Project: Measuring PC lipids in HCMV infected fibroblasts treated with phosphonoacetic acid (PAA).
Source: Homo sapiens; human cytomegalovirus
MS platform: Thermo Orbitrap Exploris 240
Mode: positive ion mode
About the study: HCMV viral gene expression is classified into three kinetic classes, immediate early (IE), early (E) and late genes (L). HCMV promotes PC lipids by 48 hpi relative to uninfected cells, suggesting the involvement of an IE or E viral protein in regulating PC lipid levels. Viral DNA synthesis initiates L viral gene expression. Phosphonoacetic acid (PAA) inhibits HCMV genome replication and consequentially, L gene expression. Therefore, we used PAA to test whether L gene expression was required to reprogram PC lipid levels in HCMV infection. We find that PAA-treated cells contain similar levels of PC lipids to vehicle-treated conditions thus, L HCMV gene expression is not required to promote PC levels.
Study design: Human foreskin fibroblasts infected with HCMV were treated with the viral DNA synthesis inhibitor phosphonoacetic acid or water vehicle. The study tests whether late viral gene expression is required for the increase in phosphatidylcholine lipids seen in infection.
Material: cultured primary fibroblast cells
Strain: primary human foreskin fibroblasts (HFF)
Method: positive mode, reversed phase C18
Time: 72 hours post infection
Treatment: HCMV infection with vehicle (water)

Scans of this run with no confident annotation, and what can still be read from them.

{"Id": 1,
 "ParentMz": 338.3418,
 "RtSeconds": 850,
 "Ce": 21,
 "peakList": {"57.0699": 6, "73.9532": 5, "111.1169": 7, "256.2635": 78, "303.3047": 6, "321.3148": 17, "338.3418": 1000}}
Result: Ion C22H44NO+, likely [M+H]+ of C22H43NO; structure open.
Peak formulas, by exact mass: 57.0699 = C4H9+; 111.1169 = C8H15+; 256.2635 = C16H34NO+ loss of C6H10; 303.3047 = C22H39+ loss of H2O + NH3; 321.3148 = C22H41O+ loss of NH3; 338.3418 = precursor

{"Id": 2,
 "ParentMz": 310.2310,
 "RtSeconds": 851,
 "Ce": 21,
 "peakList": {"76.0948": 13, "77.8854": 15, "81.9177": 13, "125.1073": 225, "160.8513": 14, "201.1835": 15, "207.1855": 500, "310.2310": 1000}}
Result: Ion formula probably C17H32N3S+. A better scan would help confirm this.
Structure candidates for C17H31N3S [M+H]+, most likely first: N,N'-dicyclohexylthiomorpholine-4-carboximidamide, C1CCC(N=C(NC2CCCCC2)N2CCSCC2)CC1: 10%; other: 90%
Peak formulas, by exact mass: 125.1073 = C7H13N2+; 207.1855 = C13H23N2+; 310.2310 = precursor

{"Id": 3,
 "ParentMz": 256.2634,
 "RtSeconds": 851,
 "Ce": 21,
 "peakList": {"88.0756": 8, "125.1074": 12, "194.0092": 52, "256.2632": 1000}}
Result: Composition C16H34NO+; not identified further. May be an in-source fragment.

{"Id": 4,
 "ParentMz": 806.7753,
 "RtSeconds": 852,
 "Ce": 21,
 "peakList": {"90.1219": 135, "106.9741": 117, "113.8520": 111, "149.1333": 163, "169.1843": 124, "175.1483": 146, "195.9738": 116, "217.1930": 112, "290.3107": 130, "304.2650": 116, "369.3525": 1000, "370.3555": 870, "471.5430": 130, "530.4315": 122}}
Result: Composition C55H100NO2+; not identified further. A better scan would help confirm this. Much of the strong signal is not assigned to this ion.

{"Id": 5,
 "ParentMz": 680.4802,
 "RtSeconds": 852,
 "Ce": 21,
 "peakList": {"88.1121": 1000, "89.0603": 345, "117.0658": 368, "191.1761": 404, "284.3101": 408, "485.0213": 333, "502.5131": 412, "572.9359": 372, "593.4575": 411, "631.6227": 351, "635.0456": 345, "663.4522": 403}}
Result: Composition C42H67NO4P+; not identified further. Another ion of the same compound would help confirm this.

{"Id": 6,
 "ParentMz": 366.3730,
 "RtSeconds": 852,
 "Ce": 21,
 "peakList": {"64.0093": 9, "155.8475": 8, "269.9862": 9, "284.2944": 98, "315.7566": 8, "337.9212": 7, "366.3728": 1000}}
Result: Ion formula probably C24H48NO+.
Structure candidates for C24H47NO [M+H]+, most likely first: N-cyclohexyloctadecanamide, CCCCCCCCCCCCCCCCCC(=O)NC1CCCCC1: 14%; other: 86%
Peak formulas, by exact mass: 284.2944 = C18H38NO+ loss of C6H10; 366.3728 = precursor

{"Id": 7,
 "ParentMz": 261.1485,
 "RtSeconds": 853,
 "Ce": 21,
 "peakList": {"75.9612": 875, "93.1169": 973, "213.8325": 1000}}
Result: Composition C16H21O3+; not identified further. Another ion of the same compound would help confirm this.

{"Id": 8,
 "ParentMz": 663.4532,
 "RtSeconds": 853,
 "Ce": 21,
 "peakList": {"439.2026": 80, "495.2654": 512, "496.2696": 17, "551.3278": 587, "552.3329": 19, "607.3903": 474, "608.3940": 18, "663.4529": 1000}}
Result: Likely Tris(2,4-di-tert-butylphenyl)phosphate, CC(C)(C)c1ccc(OP(=O)(Oc2ccc(C(C)(C)C)cc2C(C)(C)C)Oc2ccc(C(C)(C)C)cc2C(C)(C)C)c(C(C)(C)C)c1 or a close isomer (C42H63O4P, [M+H]+).
Structure candidates for C42H63O4P [M+H]+, most likely first: Tris(2,4-di-tert-butylphenyl)phosphate, CC(C)(C)c1ccc(OP(=O)(Oc2ccc(C(C)(C)C)cc2C(C)(C)C)Oc2ccc(C(C)(C)C)cc2C(C)(C)C)c(C(C)(C)C)c1: 40%; tris(3,5-ditert-butylphenyl) phosphate, CC(C)(C)c1cc(OP(=O)(Oc2cc(C(C)(C)C)cc(C(C)(C)C)c2)Oc2cc(C(C)(C)C)cc(C(C)(C)C)c2)cc(C(C)(C)C)c1: 4%; other: 56%
Peak formulas, by exact mass: 439.2026 = C26H32O4P+; 495.2654 = C30H40O4P+; 551.3278 = C34H48O4P+; 607.3903 = C38H56O4P+ loss of C4H8; 663.4529 = precursor

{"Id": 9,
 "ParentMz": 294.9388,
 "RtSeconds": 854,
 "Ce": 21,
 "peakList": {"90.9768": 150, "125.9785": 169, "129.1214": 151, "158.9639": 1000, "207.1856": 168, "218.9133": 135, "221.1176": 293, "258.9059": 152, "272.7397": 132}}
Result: Reads as salt cluster ion (C4O4F6Na3+).

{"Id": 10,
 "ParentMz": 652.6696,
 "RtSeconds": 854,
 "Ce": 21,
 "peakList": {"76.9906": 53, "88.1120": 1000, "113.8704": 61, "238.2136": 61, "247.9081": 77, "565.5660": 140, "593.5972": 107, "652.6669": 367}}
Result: Neutral losses: C3H9N to 593.5972. Tentative formulas, best first: C41H86N3O2+ 0.10.

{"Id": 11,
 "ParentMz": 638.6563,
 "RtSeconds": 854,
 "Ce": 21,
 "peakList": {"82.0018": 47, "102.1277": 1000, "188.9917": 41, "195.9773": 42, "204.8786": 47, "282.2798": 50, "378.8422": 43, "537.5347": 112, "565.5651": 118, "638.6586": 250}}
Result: Tentative formulas, best first: C40H84N3O2+ 0.33.

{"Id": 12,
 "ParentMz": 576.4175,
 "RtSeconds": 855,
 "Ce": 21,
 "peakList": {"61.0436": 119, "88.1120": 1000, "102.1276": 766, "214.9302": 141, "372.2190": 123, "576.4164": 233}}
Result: No annotation.

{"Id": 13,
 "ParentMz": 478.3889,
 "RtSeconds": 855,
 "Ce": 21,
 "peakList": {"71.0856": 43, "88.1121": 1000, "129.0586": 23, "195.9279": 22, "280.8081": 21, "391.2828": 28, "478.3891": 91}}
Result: Ion formula probably C29H52NO4+.
Peak formulas, by exact mass: 71.0856 = C5H11+; 88.1121 = C5H14N+; 478.3891 = precursor

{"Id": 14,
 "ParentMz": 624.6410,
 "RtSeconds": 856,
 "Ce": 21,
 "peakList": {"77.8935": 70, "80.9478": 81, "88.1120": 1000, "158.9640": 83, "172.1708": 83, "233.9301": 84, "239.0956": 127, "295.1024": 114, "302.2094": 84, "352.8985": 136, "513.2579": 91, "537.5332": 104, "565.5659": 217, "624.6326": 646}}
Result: Tentative formulas, best first: C39H82N3O2+ 0.08.

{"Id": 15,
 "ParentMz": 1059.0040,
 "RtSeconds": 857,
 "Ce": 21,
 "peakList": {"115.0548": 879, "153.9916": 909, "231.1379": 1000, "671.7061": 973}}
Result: Ion formula probably C68H132NO6+.
Peak formulas, by exact mass: 115.0548 = C9H7+; 231.1379 = C15H19O2+; 671.7061 = C47H91O+

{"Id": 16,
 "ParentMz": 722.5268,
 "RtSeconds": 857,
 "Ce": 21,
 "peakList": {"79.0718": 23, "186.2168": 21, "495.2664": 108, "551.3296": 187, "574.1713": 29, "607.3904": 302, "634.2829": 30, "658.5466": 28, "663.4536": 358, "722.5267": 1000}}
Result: Neutral losses: C3H9N to 663.4536. Tentative formulas, best first: C45H73NO4P+ 0.35.

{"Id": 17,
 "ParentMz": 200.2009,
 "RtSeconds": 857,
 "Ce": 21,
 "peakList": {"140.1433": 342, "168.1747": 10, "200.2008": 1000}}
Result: Ion C12H26NO+, likely [M+H]+ of C12H25NO; structure open.
Peak formulas, by exact mass: 140.1433 = C9H18N+ loss of C3H8O; 200.2008 = precursor

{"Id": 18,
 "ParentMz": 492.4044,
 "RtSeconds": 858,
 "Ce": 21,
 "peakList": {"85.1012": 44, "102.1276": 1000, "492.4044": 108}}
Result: Ion formula probably C30H54NO4+. A better scan would help confirm this.
Peak formulas, by exact mass: 85.1012 = C6H13+; 492.4044 = precursor

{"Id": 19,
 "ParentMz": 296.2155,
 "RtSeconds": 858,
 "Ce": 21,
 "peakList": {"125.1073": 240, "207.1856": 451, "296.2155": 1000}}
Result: Tentative formulas, best first: C16H30N3S+ 0.81. If right, neutral C16H29N3S, [M+H]+. If C16H30N3S+: peaks explained: 207.1856 C13H23N2+, 125.1073 C7H13N2+.

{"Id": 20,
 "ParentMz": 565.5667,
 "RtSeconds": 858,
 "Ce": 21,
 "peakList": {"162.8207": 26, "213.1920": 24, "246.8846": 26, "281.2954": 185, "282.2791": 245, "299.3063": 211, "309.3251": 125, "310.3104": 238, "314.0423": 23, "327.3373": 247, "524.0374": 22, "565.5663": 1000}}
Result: Likely N-[2-(hexadecanoylamino)ethyl]octadecanamide, CCCCCCCCCCCCCCCCCC(=O)NCCNC(=O)CCCCCCCCCCCCCCC or a close isomer (C36H72N2O2, [M+H]+).
Structure candidates for C36H72N2O2 [M+H]+, most likely first: N-[2-(hexadecanoylamino)ethyl]octadecanamide, CCCCCCCCCCCCCCCCCC(=O)NCCNC(=O)CCCCCCCCCCCCCCC: 72%; other: 28%
Peak formulas, by exact mass: 281.2954 = C18H37N2+; 282.2791 = C18H36NO+; 299.3063 = C18H39N2O+; 310.3104 = C20H40NO+; 327.3373 = C20H43N2O+; 565.5663 = precursor

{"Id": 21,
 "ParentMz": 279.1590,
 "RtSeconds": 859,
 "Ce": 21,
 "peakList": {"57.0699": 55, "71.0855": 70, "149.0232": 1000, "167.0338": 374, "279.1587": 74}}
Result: [M+H]+ of C16H22O4; best candidate, uncertain: MEHP, CCCCC(CC)COC(=O)c1ccccc1C(=O)O.
Structure candidates for C16H22O4 [M+H]+, most likely first: MEHP, CCCCC(CC)COC(=O)c1ccccc1C(=O)O: 67%; Octyl hydrogen phthalate, CCCCCCCCOC(=O)c1ccccc1C(=O)O: 4%; other: 29%
Peak formulas, by exact mass: 57.0699 = C4H9+; 71.0855 = C5H11+; 149.0232 = C8H5O3+; 167.0338 = C8H7O4+; 279.1587 = precursor

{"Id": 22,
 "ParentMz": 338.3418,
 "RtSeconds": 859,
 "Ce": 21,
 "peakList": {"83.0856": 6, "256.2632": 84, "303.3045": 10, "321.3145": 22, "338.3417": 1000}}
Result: Ion C22H44NO+, likely [M+H]+ of C22H43NO; structure open.
Structure candidates for C22H43NO [M+H]+, most likely first: N-cyclohexylhexadecanamide, CCCCCCCCCCCCCCCC(=O)NC1CCCCC1: 11%; other: 89%
Peak formulas, by exact mass: 83.0856 = C6H11+; 256.2632 = C16H34NO+ loss of C6H10; 303.3045 = C22H39+ loss of H2O + NH3; 321.3145 = C22H41O+ loss of NH3; 338.3417 = precursor

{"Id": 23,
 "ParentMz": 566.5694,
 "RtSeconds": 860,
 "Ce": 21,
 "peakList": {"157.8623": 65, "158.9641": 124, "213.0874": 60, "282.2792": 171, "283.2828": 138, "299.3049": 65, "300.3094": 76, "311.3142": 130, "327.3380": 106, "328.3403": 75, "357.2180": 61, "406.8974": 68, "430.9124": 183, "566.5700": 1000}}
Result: Composition C36H73N2O2+; not identified further. What was isolated is the M+1 isotope of that ion. The spectrum may be mixed.

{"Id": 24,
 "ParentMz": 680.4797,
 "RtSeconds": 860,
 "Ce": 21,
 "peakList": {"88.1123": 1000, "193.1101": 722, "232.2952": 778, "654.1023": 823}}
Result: Composition C42H67NO4P+; not identified further. Another ion of the same compound would help confirm this.

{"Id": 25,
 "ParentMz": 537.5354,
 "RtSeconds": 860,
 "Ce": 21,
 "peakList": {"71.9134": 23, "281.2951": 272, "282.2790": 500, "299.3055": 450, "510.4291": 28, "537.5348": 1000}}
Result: Tentatively N-[2-(hexadecanoylamino)ethyl]hexadecanamide, CCCCCCCCCCCCCCCC(=O)NCCNC(=O)CCCCCCCCCCCCCCC or a related isomer (C34H68N2O2, [M+H]+).
Structure candidates for C34H68N2O2 [M+H]+, most likely first: N-[2-(hexadecanoylamino)ethyl]hexadecanamide, CCCCCCCCCCCCCCCC(=O)NCCNC(=O)CCCCCCCCCCCCCCC: 40%; other: 60%
Peak formulas, by exact mass: 281.2951 = C18H37N2+; 282.2790 = C18H36NO+; 299.3055 = C18H39N2O+; 537.5348 = precursor

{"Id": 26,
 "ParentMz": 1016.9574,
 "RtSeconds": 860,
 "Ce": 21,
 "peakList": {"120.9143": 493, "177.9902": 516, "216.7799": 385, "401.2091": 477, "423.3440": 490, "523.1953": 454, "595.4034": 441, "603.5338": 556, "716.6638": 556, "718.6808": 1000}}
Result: Ion formula probably C65H126NO6+.

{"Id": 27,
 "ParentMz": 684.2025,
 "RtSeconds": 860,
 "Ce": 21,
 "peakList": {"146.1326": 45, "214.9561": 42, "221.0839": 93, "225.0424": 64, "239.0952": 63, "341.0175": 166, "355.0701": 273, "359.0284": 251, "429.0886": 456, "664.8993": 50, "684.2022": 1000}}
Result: Likely siloxane background ion.

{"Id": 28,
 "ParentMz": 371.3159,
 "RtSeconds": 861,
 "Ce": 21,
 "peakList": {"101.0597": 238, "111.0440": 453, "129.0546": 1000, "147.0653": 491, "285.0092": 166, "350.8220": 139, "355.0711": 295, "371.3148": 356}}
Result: [M+H]+ of C22H42O4, probably Di(2-ethylhexyl) adipate, CCCCC(CC)COC(=O)CCCCC(=O)OCC(CC)CCCC.
Structure candidates for C22H42O4 [M+H]+, most likely first: Di(2-ethylhexyl) adipate, CCCCC(CC)COC(=O)CCCCC(=O)OCC(CC)CCCC: 75%; Dioctyl adipate, CCCCCCCCOC(=O)CCCCC(=O)OCCCCCCCC: 7%; other: 18%
Peak formulas, by exact mass: 101.0597 = C5H9O2+; 111.0440 = C6H7O2+; 129.0546 = C6H9O3+; 147.0653 = C6H11O4+; 371.3148 = precursor

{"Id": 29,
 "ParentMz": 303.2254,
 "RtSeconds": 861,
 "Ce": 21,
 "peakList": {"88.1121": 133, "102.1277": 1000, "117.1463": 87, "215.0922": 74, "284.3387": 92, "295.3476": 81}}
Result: Not annotated.
